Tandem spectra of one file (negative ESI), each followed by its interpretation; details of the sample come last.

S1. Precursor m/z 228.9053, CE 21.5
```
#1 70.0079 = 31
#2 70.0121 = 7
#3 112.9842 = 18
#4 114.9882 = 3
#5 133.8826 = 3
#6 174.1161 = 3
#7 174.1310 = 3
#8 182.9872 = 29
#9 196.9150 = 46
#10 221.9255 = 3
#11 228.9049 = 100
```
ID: Reads as inorganic or metal-containing ion. Retention time: 23.9 min.

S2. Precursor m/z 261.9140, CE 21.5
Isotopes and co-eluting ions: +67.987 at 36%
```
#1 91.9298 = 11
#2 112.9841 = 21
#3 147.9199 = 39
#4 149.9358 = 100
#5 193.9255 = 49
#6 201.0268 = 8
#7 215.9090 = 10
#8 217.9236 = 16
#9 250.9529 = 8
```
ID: Reads as inorganic or metal-containing ion. Retention time: 23.9 min.

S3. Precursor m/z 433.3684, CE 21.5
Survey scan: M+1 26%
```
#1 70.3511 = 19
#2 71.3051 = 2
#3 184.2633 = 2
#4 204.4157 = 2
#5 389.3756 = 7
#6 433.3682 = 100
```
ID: Ion formula C28H49O3-; adduct and structure open. A better scan would help confirm this. Retention time: 23.9 min.

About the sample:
Source: Solanum lycopersicum
Acquired on: Thermo Q Exactive Plus Orbitrap
Study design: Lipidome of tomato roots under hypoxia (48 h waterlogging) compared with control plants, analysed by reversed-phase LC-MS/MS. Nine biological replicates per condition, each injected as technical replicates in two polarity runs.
Material: roots
Extract: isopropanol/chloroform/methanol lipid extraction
Strain: Moneymaker
Treatment: hypoxia (48 h waterlogging)
Method: C30 reversed phase, negative mode
Project: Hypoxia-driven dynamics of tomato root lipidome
